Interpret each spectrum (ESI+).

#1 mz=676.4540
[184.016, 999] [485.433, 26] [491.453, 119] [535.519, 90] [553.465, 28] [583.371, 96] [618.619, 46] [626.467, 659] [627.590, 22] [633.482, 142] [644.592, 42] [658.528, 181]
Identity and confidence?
Best ion formula, uncertain: C35H67NO9P+. A better scan would help confirm this. Elutes at 1420 s.

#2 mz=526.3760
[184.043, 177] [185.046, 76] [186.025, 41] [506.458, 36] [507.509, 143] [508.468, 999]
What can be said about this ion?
Best ion formula, uncertain: C26H55NO7P+. The selected precursor is its M+2 isotope peak. Elutes at 1429 s.

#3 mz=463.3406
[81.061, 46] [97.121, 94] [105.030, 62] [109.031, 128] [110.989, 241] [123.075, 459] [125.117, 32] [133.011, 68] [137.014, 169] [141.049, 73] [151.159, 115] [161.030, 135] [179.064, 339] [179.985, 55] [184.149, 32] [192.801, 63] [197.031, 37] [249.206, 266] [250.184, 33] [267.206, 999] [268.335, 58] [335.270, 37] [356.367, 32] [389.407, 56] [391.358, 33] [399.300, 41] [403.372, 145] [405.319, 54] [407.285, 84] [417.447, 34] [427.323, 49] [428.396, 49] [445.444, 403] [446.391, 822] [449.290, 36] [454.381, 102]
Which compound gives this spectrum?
Best ion formula, uncertain: C28H47O5+. Much of the strong signal is not assigned to this ion. Elutes at 1432 s.

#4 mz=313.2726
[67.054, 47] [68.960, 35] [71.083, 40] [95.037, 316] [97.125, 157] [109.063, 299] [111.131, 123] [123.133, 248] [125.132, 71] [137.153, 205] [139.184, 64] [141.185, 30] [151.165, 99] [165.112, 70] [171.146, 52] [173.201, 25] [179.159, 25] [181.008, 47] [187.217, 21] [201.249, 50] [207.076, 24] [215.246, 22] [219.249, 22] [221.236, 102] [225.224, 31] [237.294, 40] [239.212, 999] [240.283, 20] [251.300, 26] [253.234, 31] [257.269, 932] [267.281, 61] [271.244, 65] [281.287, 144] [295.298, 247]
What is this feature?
Best ion formula, uncertain: C19H37O3+. A better scan would help confirm this. Much of the strong signal is not assigned to this ion. Elutes at 1437 s.

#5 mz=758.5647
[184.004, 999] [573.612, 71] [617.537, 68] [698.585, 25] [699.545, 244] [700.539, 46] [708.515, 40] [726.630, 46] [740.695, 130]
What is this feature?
Best ion formula, uncertain: C42H81NO8P+. A better scan would help confirm this. Elutes at 1442 s.

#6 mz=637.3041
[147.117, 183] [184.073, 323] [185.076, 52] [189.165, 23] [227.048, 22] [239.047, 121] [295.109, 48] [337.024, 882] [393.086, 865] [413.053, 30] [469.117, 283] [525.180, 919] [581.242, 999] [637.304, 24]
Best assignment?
Mass differences fit C4H8 to 581.242. Fragments with one fitting formula: 147.117 C11H15+. Formula: undetermined. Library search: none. Elutes at 1447 s.

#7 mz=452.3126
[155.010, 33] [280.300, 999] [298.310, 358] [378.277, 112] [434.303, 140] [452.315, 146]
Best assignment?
Mass differences fit H2O to 434.303. Tentatively the lipid LPE O-17:1 (C22H46NO6P, [M+H]+). A better scan would help confirm this. Elutes at 1452 s.

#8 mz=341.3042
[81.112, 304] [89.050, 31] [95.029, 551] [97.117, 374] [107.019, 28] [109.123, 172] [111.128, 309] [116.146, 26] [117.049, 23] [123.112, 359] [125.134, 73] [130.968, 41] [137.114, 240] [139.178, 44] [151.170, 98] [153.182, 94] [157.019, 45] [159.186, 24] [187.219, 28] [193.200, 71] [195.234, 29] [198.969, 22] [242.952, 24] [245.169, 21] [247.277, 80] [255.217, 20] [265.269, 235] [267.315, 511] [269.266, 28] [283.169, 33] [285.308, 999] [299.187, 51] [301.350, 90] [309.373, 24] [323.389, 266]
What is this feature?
Best ion formula, uncertain: C21H41O3+. May be an in-source fragment. Much of the strong signal is not assigned to this ion. Elutes at 1456 s.

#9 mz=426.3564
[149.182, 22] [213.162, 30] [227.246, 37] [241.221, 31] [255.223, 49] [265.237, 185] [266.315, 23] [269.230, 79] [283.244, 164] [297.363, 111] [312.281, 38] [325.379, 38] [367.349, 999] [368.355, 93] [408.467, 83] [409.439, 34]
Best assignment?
The ion is C25H48NO4+. A better scan would help confirm this. Much of the strong signal is not assigned to this ion. Elutes at 1457 s.

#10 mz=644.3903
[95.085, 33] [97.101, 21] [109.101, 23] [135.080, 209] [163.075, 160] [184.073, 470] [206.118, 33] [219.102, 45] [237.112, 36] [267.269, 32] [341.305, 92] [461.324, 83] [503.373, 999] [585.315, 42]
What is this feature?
Mass differences fit C2H8NO4P to 503.373. Candidate ion formulas, none certain: C33H59NO9P+, score 0.22. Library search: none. Elutes at 1459 s.

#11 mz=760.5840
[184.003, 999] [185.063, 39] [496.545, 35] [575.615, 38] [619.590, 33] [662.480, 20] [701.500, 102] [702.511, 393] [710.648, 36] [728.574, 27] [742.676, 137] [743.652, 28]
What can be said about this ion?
Best ion formula, uncertain: C42H83NO8P+. Elutes at 1467 s.

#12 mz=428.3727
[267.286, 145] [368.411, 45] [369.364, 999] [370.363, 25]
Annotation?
Best ion formula, uncertain: C25H50NO4+. Elutes at 1470 s.

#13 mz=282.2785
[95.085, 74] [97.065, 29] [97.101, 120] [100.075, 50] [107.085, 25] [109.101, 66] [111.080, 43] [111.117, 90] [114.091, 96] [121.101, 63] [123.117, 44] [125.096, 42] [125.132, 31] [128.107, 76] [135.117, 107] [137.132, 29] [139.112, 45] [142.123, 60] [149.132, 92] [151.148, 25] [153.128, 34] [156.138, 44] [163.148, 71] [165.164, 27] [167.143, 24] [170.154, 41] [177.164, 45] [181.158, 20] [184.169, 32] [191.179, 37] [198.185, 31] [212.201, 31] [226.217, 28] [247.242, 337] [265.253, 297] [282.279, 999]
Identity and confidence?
Mass differences fit NH3 to 265.253, H2O + NH3 to 247.242. Tentatively the lipid FA 18:1 amide (C18H35NO, [M+H]+). Elutes at 1470 s.

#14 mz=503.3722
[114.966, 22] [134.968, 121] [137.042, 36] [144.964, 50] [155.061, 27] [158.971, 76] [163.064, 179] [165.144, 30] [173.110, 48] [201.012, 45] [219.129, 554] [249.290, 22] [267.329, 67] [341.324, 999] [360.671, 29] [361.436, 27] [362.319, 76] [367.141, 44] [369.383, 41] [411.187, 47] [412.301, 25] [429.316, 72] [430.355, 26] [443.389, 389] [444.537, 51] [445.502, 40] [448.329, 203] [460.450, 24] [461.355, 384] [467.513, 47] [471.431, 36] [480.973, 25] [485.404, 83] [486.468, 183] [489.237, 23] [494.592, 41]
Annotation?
Best ion formula, uncertain: C31H51O5+. Much of the strong signal is not assigned to this ion. Elutes at 1472 s.

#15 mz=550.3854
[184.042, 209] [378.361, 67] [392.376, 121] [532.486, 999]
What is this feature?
The ion is C28H57NO7P+. A better scan would help confirm this. Much of the strong signal is not assigned to this ion. Elutes at 1475 s.

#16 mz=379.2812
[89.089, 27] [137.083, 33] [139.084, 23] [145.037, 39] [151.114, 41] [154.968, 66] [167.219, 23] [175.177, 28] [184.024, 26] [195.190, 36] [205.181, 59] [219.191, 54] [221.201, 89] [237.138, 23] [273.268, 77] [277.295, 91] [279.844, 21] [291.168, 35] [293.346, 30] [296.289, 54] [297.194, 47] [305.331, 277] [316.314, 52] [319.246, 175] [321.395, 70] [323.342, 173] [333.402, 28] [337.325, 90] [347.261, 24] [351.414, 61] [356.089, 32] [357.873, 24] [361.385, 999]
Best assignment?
The ion is C21H40NaO4+. This ion alone may not settle the call. Much of the strong signal is not assigned to this ion. Elutes at 1483 s.

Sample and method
Organism: Papio anubis
Instrument: LTQ Orbitrap Velos (Thermo Scientific)
Run details: material: fetal cardiac tissue
Title: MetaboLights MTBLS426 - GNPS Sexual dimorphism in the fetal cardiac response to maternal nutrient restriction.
